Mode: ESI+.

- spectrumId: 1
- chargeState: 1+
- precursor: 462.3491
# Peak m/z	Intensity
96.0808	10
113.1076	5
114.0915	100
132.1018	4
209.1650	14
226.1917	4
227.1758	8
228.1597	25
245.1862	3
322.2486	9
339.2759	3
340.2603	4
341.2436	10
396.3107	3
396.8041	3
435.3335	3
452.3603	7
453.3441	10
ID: Fragments with one fitting formula: 114.0915 C6H12NO+, 96.0808 C6H10N+. No formula scored well. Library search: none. Retention time: 5.2 min.

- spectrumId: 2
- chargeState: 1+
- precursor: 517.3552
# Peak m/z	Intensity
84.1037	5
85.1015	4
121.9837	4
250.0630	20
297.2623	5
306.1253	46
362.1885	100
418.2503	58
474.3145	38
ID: Formula candidates: C31H50ClN2O2+ (score 0.21, explains 85%). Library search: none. Retention time: 11.3 min.

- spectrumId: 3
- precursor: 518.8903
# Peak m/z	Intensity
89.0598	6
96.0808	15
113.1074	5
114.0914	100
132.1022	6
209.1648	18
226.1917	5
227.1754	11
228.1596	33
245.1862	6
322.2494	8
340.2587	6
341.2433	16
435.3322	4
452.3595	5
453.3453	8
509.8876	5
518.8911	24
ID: Fragments with one fitting formula: 132.1022 C6H14NO2+, 114.0914 C6H12NO+, 113.1074 C6H13N2+, 96.0808 C6H10N+, 89.0598 C4H9O2+. No formula scored well. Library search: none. Retention time: 5.3 min.

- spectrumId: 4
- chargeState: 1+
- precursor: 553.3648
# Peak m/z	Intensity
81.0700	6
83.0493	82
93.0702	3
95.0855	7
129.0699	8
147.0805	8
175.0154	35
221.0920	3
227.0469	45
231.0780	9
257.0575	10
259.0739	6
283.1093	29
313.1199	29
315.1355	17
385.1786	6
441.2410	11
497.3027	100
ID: Neutral losses: C4H8 to 497.3027. Formula candidates: C31H54O6P+ (score 0.56, explains 90%). If right, neutral C31H53O6P, [M+H]+. Assuming C31H54O6P+: fragment formulas: 497.3027 C27H46O6P+, 441.2410 C23H38O6P+, 385.1786 C19H30O6P+, 315.1355 C15H24O5P+, 313.1199 C15H22O5P+, 283.1093 C14H20O4P+, 259.0739 C11H16O5P+, 257.0575 C11H14O5P+, 231.0780 C10H16O4P+, 227.0469 C10H12O4P+, 175.0154 C6H8O4P+, 147.0805 C10H11O+, 129.0699 C10H9+, 95.0855 C7H11+, 83.0493 C5H7O+, 81.0700 C6H9+. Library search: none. Retention time: 12.2 min.

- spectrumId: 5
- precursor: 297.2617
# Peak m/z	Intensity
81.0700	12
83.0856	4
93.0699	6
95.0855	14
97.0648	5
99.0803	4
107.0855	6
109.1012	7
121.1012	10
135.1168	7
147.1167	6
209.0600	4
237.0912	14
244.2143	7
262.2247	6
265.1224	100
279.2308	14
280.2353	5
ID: The ion is C18H34NO2+. What was isolated is the M+1 isotope of that ion. Retention time: 10.5 min.

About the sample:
Source given for the study: environmental samples
MS platform: Q Exactive
Sample: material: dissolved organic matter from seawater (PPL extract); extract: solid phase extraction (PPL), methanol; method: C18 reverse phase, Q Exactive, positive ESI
Dataset: Lab ETNP 2017 and 2018
